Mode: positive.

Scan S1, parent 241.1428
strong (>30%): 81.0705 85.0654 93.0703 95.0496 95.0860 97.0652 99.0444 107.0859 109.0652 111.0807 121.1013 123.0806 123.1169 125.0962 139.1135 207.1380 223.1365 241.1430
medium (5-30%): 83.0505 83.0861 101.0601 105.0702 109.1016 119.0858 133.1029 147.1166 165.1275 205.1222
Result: C13H21O4+; most likely C13H20O4 as [M+H]+. No structure assigned. tR 3.1 min.
Peak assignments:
- 241.1430 C13H21O4+ precursor
- 205.1222 C13H17O2+ (2 H2O lost)
- 165.1275 C11H17O+ (C2H4O3 lost)
- 147.1166 C11H15+ (C2H6O4 lost)
- 125.0962 C8H13O+
- 123.1169 C9H15+
- 123.0806 C8H11O+
- 121.1013 C9H13+
- 119.0858 C9H11+
- 111.0807 C7H11O+
- 109.1016 C8H13+
- 109.0652 C7H9O+
- 107.0859 C8H11+
- 105.0702 C8H9+
- 101.0601 C5H9O2+
- 99.0444 C5H7O2+
- 97.0652 C6H9O+
- 95.0860 C7H11+
- 95.0496 C6H7O+
- 93.0703 C7H9+
- 85.0654 C5H9O+
- 83.0861 C6H11+
- 81.0705 C6H9+

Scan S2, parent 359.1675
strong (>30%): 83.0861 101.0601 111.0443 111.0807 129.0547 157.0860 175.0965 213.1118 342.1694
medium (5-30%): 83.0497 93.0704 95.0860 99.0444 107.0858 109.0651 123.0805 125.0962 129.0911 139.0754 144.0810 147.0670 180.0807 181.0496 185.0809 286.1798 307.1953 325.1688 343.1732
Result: Small ions: 157.0860 C8H13O3+, 144.0810 C10H10N+, 129.0911 C7H13O2+, 129.0547 C6H9O3+, 125.0962 C8H13O+, 123.0805 C8H11O+, 111.0807 C7H11O+, 111.0443 C6H7O2+, 109.0651 C7H9O+, 107.0858 C8H11+, 101.0601 C5H9O2+, 99.0444 C5H7O2+, 95.0860 C7H11+, 93.0704 C7H9+, 83.0861 C6H11+, 83.0497 C5H7O+. Candidate ion formulas, none certain: C15H28NaO8+ 0.16. tR 3.1 min.

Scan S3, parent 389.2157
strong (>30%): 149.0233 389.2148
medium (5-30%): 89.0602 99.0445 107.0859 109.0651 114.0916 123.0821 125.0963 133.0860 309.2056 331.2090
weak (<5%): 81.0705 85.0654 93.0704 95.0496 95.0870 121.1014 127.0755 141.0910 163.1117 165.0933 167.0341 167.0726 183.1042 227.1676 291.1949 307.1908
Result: Small ions: 141.0910 C8H13O2+, 133.0860 C6H13O3+, 127.0755 C7H11O2+, 125.0963 C8H13O+, 121.1014 C9H13+, 114.0916 C6H12NO+, 109.0651 C7H9O+, 107.0859 C8H11+, 99.0445 C5H7O2+, 95.0496 C6H7O+, 93.0704 C7H9+, 89.0602 C4H9O2+, 85.0654 C5H9O+, 81.0705 C6H9+. Possible markers: 133.0860 (polyethylene glycol unit), 89.0602 (polyethylene glycol unit). tR 3.1 min.

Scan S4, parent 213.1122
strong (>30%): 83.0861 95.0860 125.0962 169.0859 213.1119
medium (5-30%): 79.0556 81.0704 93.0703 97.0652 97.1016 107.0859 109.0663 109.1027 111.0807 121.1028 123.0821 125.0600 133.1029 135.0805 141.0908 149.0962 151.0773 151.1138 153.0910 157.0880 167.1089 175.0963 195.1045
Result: C11H17O4+; most likely C11H16O4 as [M+H]+. No structure assigned. tR 3.1 min.
Peak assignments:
- 213.1119 C11H17O4+ precursor
- 175.0963 C8H15O4+ (C3H2 lost)
- 169.0859 C9H13O3+ (C2H4O lost)
- 153.0910 C9H13O2+ (C2H4O2 lost)
- 149.0962 C10H13O+ (CH2O2 + H2O lost)
- 141.0908 C8H13O2+ (C3H4O2 lost)
- 135.0805 C9H11O+ (C2H6O3 lost)
- 125.0962 C8H13O+ (C3H4O3 lost)
- 125.0600 C7H9O2+ (C4H8O2 lost)
- 111.0807 C7H11O+
- 107.0859 C8H11+
- 97.1016 C7H13+
- 97.0652 C6H9O+
- 95.0860 C7H11+
- 93.0703 C7H9+
- 83.0861 C6H11+
- 81.0704 C6H9+

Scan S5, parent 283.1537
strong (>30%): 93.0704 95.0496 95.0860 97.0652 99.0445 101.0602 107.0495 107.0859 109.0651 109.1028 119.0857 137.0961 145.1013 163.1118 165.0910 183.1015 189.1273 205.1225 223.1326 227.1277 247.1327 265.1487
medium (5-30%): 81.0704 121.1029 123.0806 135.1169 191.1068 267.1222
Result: Neutral losses: 2 H2O to 247.1327, C2H4O2 to 223.1326, C6H10O4 to 137.0961. Small ions: 145.1013 C11H13+, 137.0961 C9H13O+, 135.1169 C10H15+, 123.0806 C8H11O+, 119.0857 C9H11+, 109.0651 C7H9O+, 107.0859 C8H11+, 107.0495 C7H7O+, 101.0602 C5H9O2+, 99.0445 C5H7O2+, 97.0652 C6H9O+, 95.0860 C7H11+, 95.0496 C6H7O+, 93.0704 C7H9+, 81.0704 C6H9+. tR 3.1 min.

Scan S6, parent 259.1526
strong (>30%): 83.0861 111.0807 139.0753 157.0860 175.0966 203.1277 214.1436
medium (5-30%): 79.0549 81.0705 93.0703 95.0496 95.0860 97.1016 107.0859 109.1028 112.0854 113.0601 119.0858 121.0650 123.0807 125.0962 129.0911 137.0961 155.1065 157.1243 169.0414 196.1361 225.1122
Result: Small ions: 157.0860 C8H13O3+, 129.0911 C7H13O2+, 125.0962 C8H13O+, 123.0807 C8H11O+, 119.0858 C9H11+, 113.0601 C6H9O2+, 111.0807 C7H11O+, 107.0859 C8H11+, 97.1016 C7H13+, 95.0860 C7H11+, 95.0496 C6H7O+, 93.0703 C7H9+, 83.0861 C6H11+, 81.0705 C6H9+, 79.0549 C6H7+. Candidate ion formulas, none certain: C13H23O5+ 0.27. tR 3.2 min.

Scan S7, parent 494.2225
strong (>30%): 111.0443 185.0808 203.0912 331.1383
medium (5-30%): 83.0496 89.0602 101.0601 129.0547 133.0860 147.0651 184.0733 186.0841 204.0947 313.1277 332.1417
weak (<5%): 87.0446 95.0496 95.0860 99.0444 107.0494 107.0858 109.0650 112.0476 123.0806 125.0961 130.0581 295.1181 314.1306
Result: [M+NH4]+ of C21H32O12; best candidate, uncertain: O=C(O)CCCCC(=O)OCC(COC(=O)CCCCC(=O)O)OC(=O)CCCCC(=O)O. tR 3.3 min.
Peak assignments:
- 331.1383 C15H23O8+
- 313.1277 C15H21O7+
- 203.0912 C9H15O5+
- 185.0808 C9H13O4+
- 147.0651 C6H11O4+
- 133.0860 C6H13O3+
- 129.0547 C6H9O3+
- 125.0961 C8H13O+
- 123.0806 C8H11O+
- 111.0443 C6H7O2+
- 101.0601 C5H9O2+
- 89.0602 C4H9O2+
- 83.0496 C5H7O+
Structure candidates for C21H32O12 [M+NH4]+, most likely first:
- 0.69 O=C(O)CCCCC(=O)OCC(COC(=O)CCCCC(=O)O)OC(=O)CCCCC(=O)O
- 0.31 something else

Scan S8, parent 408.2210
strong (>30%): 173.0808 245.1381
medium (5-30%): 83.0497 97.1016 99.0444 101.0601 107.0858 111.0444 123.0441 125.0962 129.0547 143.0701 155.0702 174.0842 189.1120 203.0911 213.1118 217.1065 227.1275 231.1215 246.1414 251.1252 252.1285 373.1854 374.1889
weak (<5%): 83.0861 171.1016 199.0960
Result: C18H34NO9+; most likely C18H30O9 as [M+NH4]+. No structure assigned. A better scan would help confirm this. tR 3.3 min.
Peak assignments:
- 373.1854 C18H29O8+ (H2O + NH3 lost)
- 245.1381 C12H21O5+
- 227.1275 C12H19O4+
- 217.1065 C10H17O5+
- 213.1118 C11H17O4+
- 203.0911 C9H15O5+
- 199.0960 C10H15O4+
- 189.1120 C9H17O4+
- 173.0808 C8H13O4+
- 171.1016 C9H15O3+
- 155.0702 C8H11O3+
- 143.0701 C7H11O3+
- 129.0547 C6H9O3+
- 125.0962 C8H13O+
- 123.0441 C7H7O2+
- 111.0444 C6H7O2+
- 107.0858 C8H11+
- 101.0601 C5H9O2+
- 99.0444 C5H7O2+
- 97.1016 C7H13+
- 83.0861 C6H11+
- 83.0497 C5H7O+
Structure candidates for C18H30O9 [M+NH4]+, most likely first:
- 0.11 O=C(O)CCCCC(=O)OCCCCOC(=O)CCCCC(=O)OCCO (in silico)
- 0.89 something else

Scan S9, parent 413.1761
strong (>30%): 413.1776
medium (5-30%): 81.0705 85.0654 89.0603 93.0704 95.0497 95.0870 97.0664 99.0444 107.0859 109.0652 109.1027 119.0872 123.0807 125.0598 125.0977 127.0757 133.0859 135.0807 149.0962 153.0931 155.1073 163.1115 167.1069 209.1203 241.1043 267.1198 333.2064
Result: Tentative composition C18H30NaO9+. This ion alone may not settle the call. tR 3.4 min.
Peak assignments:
- 413.1776 C18H30NaO9+ precursor
- 267.1198 C12H20NaO5+
- 241.1043 C10H18NaO5+
- 167.1069 C10H15O2+
- 163.1115 C11H15O+
- 155.1073 C9H15O2+
- 149.0962 C10H13O+
- 135.0807 C9H11O+
- 133.0859 C6H13O3+
- 127.0757 C7H11O2+
- 125.0598 C7H9O2+
- 123.0807 C8H11O+
- 109.0652 C7H9O+
- 107.0859 C8H11+
- 99.0444 C5H7O2+
- 95.0497 C6H7O+
- 93.0704 C7H9+
- 89.0603 C4H9O2+
- 85.0654 C5H9O+
- 81.0705 C6H9+

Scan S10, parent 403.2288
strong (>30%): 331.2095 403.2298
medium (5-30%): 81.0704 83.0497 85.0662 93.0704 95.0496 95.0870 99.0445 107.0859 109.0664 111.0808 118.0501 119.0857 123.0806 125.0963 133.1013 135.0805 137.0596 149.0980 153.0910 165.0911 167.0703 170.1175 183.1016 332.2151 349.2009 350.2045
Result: Small ions: 135.0805 C9H11O+, 133.1013 C10H13+, 125.0963 C8H13O+, 123.0806 C8H11O+, 119.0857 C9H11+, 118.0501 C4H8NO3+, 111.0808 C7H11O+, 107.0859 C8H11+, 99.0445 C5H7O2+, 95.0496 C6H7O+, 93.0704 C7H9+, 83.0497 C5H7O+, 81.0704 C6H9+. tR 3.4 min.

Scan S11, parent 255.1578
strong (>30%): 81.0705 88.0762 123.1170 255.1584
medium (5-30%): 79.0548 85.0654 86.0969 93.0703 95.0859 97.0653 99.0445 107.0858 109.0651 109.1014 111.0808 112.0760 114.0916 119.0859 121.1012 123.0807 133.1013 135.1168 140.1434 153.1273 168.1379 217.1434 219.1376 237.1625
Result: Neutral losses: C5H8O4 to 123.1170. Small ions: 135.1168 C10H15+, 133.1013 C10H13+, 123.1170 C9H15+, 123.0807 C8H11O+, 121.1012 C9H13+, 119.0859 C9H11+, 111.0808 C7H11O+, 109.1014 C8H13+, 109.0651 C7H9O+, 107.0858 C8H11+, 99.0445 C5H7O2+, 97.0653 C6H9O+, 95.0859 C7H11+, 93.0703 C7H9+, 88.0762 C4H10NO+, 86.0969 C5H12N+, 85.0654 C5H9O+, 81.0705 C6H9+, 79.0548 C6H7+. tR 3.4 min.

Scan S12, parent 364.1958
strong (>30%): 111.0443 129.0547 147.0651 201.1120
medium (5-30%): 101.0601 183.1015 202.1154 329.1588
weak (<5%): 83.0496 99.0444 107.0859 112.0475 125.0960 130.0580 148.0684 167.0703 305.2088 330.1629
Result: [M+NH4]+ of C16H26O8; best candidate, uncertain: 6-[4-(5-carboxypentanoyloxy)butoxy]-6-oxohexanoic acid, O=C(O)CCCCC(=O)OCCCCOC(=O)CCCCC(=O)O. Class: Carboxylic acids and derivatives. tR 3.4 min.
Peak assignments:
- 329.1588 C16H25O7+ (H2O + NH3 lost)
- 201.1120 C10H17O4+
- 183.1015 C10H15O3+
- 147.0651 C6H11O4+
- 129.0547 C6H9O3+
- 111.0443 C6H7O2+
- 101.0601 C5H9O2+
Structure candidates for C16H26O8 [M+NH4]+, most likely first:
- 0.62 6-[4-(5-carboxypentanoyloxy)butoxy]-6-oxohexanoic acid, O=C(O)CCCCC(=O)OCCCCOC(=O)CCCCC(=O)O
- 0.15 6-[3-(5-carboxypentanoyloxy)butoxy]-6-oxohexanoic acid, CC(CCOC(=O)CCCCC(=O)O)OC(=O)CCCCC(=O)O
- 0.23 something else

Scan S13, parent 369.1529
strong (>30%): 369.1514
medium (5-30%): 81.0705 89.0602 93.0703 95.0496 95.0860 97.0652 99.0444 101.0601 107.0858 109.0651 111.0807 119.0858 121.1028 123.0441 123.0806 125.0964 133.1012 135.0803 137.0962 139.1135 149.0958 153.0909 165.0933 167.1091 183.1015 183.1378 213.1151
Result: [M+Na]+ of C16H26O8; best candidate, uncertain: 6-[4-(5-carboxypentanoyloxy)butoxy]-6-oxohexanoic acid, O=C(O)CCCCC(=O)OCCCCOC(=O)CCCCC(=O)O. This ion alone may not settle the call. tR 3.4 min.
Peak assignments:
- 369.1514 C16H26NaO8+ precursor
- 183.1378 C11H19O2+
- 183.1015 C10H15O3+
- 153.0909 C9H13O2+
- 149.0958 C10H13O+
- 137.0962 C9H13O+
- 135.0803 C9H11O+
- 133.1012 C10H13+
- 125.0964 C8H13O+
- 123.0806 C8H11O+
- 123.0441 C7H7O2+
- 119.0858 C9H11+
- 111.0807 C7H11O+
- 109.0651 C7H9O+
- 107.0858 C8H11+
- 101.0601 C5H9O2+
- 99.0444 C5H7O2+
- 97.0652 C6H9O+
- 95.0860 C7H11+
- 95.0496 C6H7O+
- 93.0703 C7H9+
- 89.0602 C4H9O2+
- 81.0705 C6H9+

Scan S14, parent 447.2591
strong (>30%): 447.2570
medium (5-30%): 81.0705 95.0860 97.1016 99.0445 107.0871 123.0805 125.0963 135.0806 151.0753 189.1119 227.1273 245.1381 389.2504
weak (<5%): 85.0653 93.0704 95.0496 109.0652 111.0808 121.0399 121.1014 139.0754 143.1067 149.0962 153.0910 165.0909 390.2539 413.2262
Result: Small ions: 149.0962 C10H13O+, 143.1067 C8H15O2+, 135.0806 C9H11O+, 125.0963 C8H13O+, 123.0805 C8H11O+, 121.1014 C9H13+, 111.0808 C7H11O+, 109.0652 C7H9O+, 99.0445 C5H7O2+, 97.1016 C7H13+, 95.0860 C7H11+, 95.0496 C6H7O+, 93.0704 C7H9+, 85.0653 C5H9O+, 81.0705 C6H9+. tR 3.4 min.

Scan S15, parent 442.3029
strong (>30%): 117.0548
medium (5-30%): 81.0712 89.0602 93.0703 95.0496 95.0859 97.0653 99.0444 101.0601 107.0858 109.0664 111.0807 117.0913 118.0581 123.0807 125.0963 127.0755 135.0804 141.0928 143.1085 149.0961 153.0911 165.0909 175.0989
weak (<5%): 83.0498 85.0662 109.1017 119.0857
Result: Small ions: 127.0755 C7H11O2+, 125.0963 C8H13O+, 123.0807 C8H11O+, 117.0913 C6H13O2+, 117.0548 C5H9O3+, 111.0807 C7H11O+, 107.0858 C8H11+, 101.0601 C5H9O2+, 99.0444 C5H7O2+, 97.0653 C6H9O+, 95.0859 C7H11+, 95.0496 C6H7O+, 93.0703 C7H9+, 89.0602 C4H9O2+. Candidate ion formulas, none certain: C20H44NO9+ 0.27. tR 3.5 min.

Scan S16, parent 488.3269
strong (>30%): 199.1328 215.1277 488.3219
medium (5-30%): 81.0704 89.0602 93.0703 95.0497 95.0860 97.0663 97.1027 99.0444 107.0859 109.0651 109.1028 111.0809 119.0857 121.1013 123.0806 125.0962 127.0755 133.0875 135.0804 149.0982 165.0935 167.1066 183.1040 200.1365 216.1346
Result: Small ions: 127.0755 C7H11O2+, 125.0962 C8H13O+, 123.0806 C8H11O+, 121.1013 C9H13+, 119.0857 C9H11+, 111.0809 C7H11O+, 109.0651 C7H9O+, 107.0859 C8H11+, 99.0444 C5H7O2+, 95.0860 C7H11+, 95.0497 C6H7O+, 93.0703 C7H9+, 89.0602 C4H9O2+, 81.0704 C6H9+. Possible markers: 89.0602 (polyethylene glycol unit). tR 3.5 min.

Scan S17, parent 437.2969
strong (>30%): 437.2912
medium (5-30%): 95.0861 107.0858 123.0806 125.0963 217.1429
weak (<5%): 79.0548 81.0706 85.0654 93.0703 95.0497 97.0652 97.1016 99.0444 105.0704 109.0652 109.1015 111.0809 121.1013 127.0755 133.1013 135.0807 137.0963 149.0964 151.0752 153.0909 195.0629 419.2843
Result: Small ions: 149.0964 C10H13O+, 137.0963 C9H13O+, 135.0807 C9H11O+, 133.1013 C10H13+, 127.0755 C7H11O2+, 125.0963 C8H13O+, 123.0806 C8H11O+, 121.1013 C9H13+, 111.0809 C7H11O+, 109.1015 C8H13+, 109.0652 C7H9O+, 107.0858 C8H11+, 105.0704 C8H9+, 99.0444 C5H7O2+, 97.1016 C7H13+, 97.0652 C6H9O+, 95.0861 C7H11+, 95.0497 C6H7O+, 93.0703 C7H9+, 85.0654 C5H9O+, 81.0706 C6H9+, 79.0548 C6H7+. tR 3.6 min.

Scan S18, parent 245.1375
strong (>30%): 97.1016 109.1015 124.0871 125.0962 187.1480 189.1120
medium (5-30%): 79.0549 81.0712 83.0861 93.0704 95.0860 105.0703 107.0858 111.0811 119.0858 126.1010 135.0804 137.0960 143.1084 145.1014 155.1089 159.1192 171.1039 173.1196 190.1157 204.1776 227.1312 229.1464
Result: Small ions: 145.1014 C11H13+, 125.0962 C8H13O+, 119.0858 C9H11+, 111.0811 C7H11O+, 109.1015 C8H13+, 107.0858 C8H11+, 105.0703 C8H9+, 97.1016 C7H13+, 95.0860 C7H11+, 93.0704 C7H9+, 83.0861 C6H11+, 79.0549 C6H7+. Candidate ion formulas, none certain: C12H21O5+ 0.17. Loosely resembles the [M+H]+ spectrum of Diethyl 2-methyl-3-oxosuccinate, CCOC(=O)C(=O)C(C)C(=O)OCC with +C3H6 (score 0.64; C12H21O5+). tR 3.6 min.

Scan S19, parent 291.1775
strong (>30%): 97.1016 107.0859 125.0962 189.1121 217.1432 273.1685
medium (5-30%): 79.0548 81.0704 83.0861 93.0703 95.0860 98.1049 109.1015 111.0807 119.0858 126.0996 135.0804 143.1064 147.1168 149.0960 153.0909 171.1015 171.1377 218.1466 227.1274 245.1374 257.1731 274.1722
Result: Small ions: 147.1168 C11H15+, 125.0962 C8H13O+, 119.0858 C9H11+, 111.0807 C7H11O+, 109.1015 C8H13+, 107.0859 C8H11+, 97.1016 C7H13+, 95.0860 C7H11+, 93.0703 C7H9+, 83.0861 C6H11+, 81.0704 C6H9+, 79.0548 C6H7+. tR 3.7 min.

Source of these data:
Organism: Homo sapiens
Instrument: Q Exactive
Preparation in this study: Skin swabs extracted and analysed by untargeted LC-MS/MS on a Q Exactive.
Material: skin swab
Data set: MS Person Group 2
